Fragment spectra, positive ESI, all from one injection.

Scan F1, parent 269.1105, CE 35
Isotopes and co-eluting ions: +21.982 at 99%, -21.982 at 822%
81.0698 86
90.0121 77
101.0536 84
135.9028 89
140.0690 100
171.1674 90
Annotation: Ion formula C10H18N2NaO5+; adduct and structure open. Another ion of the same compound would help confirm this. Much of the strong signal is not assigned to this ion. Eluted at 598 s.

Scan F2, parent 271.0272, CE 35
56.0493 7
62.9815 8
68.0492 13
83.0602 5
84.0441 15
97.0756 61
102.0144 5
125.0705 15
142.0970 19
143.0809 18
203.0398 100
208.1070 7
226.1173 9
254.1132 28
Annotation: Unknown. The spectrum may be mixed. Eluted at 609 s.

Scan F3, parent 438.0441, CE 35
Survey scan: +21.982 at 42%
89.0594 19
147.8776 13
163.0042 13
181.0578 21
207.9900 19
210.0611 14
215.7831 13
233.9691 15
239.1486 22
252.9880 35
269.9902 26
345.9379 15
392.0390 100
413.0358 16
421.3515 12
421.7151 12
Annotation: Mass differences fit CH2O2 to 392.0390. Tentative formulas, best first: C13H16N3O12S+, score 0.56. The first would be C13H15N3O12S as [M+H]+. Under C13H16N3O12S+: main product ions: 392.0390 C12H14N3O10S+, 269.9902 C6H8NO9S+, 233.9691 C6H4NO7S+, 207.9900 C5H6NO6S+, 89.0594 C4H9O2+. Eluted at 610 s.

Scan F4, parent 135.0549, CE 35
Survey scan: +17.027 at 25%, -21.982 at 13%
53.0383 46 C4H5+
56.0240 19
73.9098 19
80.0492 60 C5H6N+
84.9130 23
89.0555 21
107.0599 51 C6H7N2+
135.0548 100 C7H7N2O+ precursor
Annotation: C7H7N2O+; most likely C7H6N2O as [M+H]+. No structure assigned. Estimated probability 0.83. Eluted at 624 s.

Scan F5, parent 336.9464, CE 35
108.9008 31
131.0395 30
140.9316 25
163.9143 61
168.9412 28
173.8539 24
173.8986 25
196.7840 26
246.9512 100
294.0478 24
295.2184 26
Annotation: Reads as inorganic or metal-containing ion. Estimated probability 0.65. Eluted at 632 s.

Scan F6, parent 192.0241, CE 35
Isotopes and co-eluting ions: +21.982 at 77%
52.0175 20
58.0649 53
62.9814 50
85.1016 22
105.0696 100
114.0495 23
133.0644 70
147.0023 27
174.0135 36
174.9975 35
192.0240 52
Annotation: Mass differences fit NH3 to 174.9975, H2O to 174.0135, CH3NO to 147.0023, C5H7NO3 to 62.9814. Eluted at 633 s.

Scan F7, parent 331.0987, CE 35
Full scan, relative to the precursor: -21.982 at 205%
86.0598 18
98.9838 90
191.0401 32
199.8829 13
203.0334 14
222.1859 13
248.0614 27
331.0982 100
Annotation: Best ion formula, uncertain: C10H23N2O6S2+. Another ion of the same compound would help confirm this. Eluted at 639 s.

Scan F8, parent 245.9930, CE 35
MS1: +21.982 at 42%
63.8852 23
91.1013 28
128.9866 100 C2F2N2NaO+
155.9975 27 C3HF2N3NaO+
174.0087 27 C3H3F2N3NaO2+
Annotation: Best ion formula, uncertain: C5H3F2N3NaO5+. Estimated probability 0.64. Eluted at 643 s.

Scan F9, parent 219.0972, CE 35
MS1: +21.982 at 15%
84.0440 100 C4H6NO+
90.0546 47 C3H8NO2+
108.9679 15
130.0493 19 C5H8NO3+
146.8975 15
156.0648 37 C7H10NO3+
181.0145 15
Annotation: Tentatively CC(NC(=O)CCC(N)C(=O)O)C(=O)O (C8H14N2O5, [M+H]+). Estimated probability 0.65. Eluted at 644 s.
Possible structures for C8H14N2O5 [M+H]+ (probability): CC(NC(=O)CCC(N)C(=O)O)C(=O)O, p=0.65 | none of these, p=0.35

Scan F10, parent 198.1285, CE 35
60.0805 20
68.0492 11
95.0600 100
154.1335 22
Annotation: Not annotated. The spectrum may be mixed. Eluted at 645 s.

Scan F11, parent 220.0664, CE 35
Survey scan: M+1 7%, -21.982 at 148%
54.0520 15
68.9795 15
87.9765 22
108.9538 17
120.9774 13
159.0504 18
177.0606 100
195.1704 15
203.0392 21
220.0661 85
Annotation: Mass differences fit NH3 to 203.0392, HNCO to 177.0606. Eluted at 658 s.

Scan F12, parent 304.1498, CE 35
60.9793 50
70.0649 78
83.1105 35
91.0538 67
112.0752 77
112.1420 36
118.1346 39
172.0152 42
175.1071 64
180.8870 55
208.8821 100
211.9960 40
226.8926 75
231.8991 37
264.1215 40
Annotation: Best ion formula, uncertain: C12H22N3O6+. The call may need more than this one scan. The spectrum may be mixed. Eluted at 658 s.

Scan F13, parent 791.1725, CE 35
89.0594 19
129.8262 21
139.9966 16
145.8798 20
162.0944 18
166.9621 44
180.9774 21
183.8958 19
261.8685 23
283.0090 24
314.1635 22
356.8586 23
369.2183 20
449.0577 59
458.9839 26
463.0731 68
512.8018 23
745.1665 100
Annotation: Mass differences fit CH2O2 to 745.1665. The spectrum may be mixed. Eluted at 670 s.

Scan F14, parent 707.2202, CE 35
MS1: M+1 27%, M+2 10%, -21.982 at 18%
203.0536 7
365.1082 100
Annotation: Best ion formula, uncertain: C24H44NaO22+. Eluted at 672 s.

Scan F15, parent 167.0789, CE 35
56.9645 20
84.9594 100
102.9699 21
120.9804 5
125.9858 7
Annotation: Reads as inorganic or metal-containing ion. Estimated probability 0.80. The spectrum may be mixed. Eluted at 672 s.

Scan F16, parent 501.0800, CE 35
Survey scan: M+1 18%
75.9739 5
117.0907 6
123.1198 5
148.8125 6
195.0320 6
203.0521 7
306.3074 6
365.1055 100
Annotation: Tentative formulas, best first: C19H21N2O12S+, score 0.10. Eluted at 675 s.

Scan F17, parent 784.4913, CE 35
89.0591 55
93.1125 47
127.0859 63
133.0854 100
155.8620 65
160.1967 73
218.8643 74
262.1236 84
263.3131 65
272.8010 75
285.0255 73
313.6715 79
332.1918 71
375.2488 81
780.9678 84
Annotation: Best ion formula, uncertain: C34H74NO18+. A better scan would help confirm this. Much of the strong signal is not assigned to this ion. Eluted at 688 s.

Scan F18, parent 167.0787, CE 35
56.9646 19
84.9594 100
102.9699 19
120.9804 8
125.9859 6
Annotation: Reads as inorganic or metal-containing ion. Estimated probability 0.80. The spectrum may be mixed. Eluted at 704 s.

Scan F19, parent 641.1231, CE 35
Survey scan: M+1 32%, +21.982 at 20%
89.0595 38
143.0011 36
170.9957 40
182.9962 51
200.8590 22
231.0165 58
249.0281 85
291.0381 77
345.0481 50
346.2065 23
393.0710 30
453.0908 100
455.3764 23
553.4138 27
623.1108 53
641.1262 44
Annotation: Mass differences fit H2O to 623.1108. Eluted at 715 s.

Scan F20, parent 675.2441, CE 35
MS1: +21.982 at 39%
82.0865 37
122.9922 37 C2H3O6+
126.0545 47 C6H8NO2+
138.0544 90 C7H8NO2+
168.0650 51 C8H10NO3+
186.0755 45 C8H12NO4+
204.0861 100 C8H14NO5+
274.0919 70 C11H16NO7+
369.8666 40
438.0505 36
451.2558 38
503.7236 39
655.2618 38
Annotation: Likely 6'-SLN, CC(=O)NC1C(O)OC(CO)C(OC2OC(COC3(C(=O)O)CC(O)C(NC(C)=O)C(C(O)C(O)CO)O3)C(O)C(O)C2O)C1O or a close isomer (C25H42N2O19, [M+H]+). Estimated probability 0.84. Eluted at 725 s.
Possible structures for C25H42N2O19 [M+H]+ (probability): Adgggg, CC(=O)NC1C(O)CC(OC2C(O)C(CO)OC(OC3C(O)C(CO)OC(O)C3NC(C)=O)C2O)(C(=O)O)OC1C(O)C(O)CO, p=0.21 | CC(=O)NC1C(OC2C(CO)OC(O)C(O)C2O)OC(COC2(C(=O)O)CC(O)C(NC(C)=O)C(C(O)C(O)CO)O2)C(O)C1O, p=0.07 | CC(=O)NC1C(O)OC(COC2(C(=O)O)CC(O)C(NC(C)=O)C(C(O)C(O)CO)O2)C(OC2OC(CO)C(O)C(O)C2O)C1O, p=0.05 | 3'-SLN, CC(=O)NC1C(O)OC(CO)C(OC2OC(CO)C(O)C(OC3(C(=O)O)CC(O)C(NC(C)=O)C(C(O)C(O)CO)O3)C2O)C1O, p=0.05 | 6'-SLN, CC(=O)NC1C(O)OC(CO)C(OC2OC(COC3(C(=O)O)CC(O)C(NC(C)=O)C(C(O)C(O)CO)O3)C(O)C(O)C2O)C1O, p=0.03 | none of these, p=0.59

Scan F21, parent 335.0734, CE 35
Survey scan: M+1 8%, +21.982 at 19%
76.0386 8
98.9838 100 H4O4P+
99.1189 8
173.0209 16 C3H10O6P+
246.9782 8
255.2817 8
261.0362 20 C6H14O9P+
312.7586 8
Annotation: C9H20O11P+; most likely C9H19O11P as [M+H]+. No structure assigned. Estimated probability 0.75. Eluted at 753 s.
Possible structures for C9H19O11P [M+H]+ (probability): O=P(O)(O)OCC(CO)OC1OC(CO)C(O)C(O)C1O, p=0.16 | Glycerylphosphoinositol, O=P(O)(OCC(O)CO)OC1C(O)C(O)C(O)C(O)C1O, p=0.07 | none of these, p=0.77

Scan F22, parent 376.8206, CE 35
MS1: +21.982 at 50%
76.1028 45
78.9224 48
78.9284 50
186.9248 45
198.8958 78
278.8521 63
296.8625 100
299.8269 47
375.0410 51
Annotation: Reads as inorganic or metal-containing ion. Estimated probability 0.65. Eluted at 767 s.

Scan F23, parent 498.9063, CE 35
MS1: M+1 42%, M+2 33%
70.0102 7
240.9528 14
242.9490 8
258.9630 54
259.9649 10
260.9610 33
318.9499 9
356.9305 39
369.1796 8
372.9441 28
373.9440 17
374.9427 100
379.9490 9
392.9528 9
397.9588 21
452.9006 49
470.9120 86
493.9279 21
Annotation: Reads as inorganic or metal-containing ion. Estimated probability 0.80. Eluted at 774 s.

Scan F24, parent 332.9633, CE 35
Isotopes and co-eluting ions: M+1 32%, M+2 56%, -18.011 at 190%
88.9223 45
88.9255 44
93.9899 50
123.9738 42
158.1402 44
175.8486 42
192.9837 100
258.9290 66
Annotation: Reads as inorganic or metal-containing ion. Estimated probability 0.65. Eluted at 774 s.

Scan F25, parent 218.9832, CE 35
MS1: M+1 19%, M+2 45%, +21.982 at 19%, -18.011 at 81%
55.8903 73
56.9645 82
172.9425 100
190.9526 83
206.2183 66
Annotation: Reads as inorganic or metal-containing ion. Estimated probability 0.65. Eluted at 776 s.

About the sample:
Species: Homo sapiens
MS platform: Obitrap ID-X Tribrid
Time: 219 days post-mortem
Material: tibial bone
Method: HILIC, positive ESI, metabolomics
Clinical group: deceased body donor
Decomposition stage: Skeletonised
Data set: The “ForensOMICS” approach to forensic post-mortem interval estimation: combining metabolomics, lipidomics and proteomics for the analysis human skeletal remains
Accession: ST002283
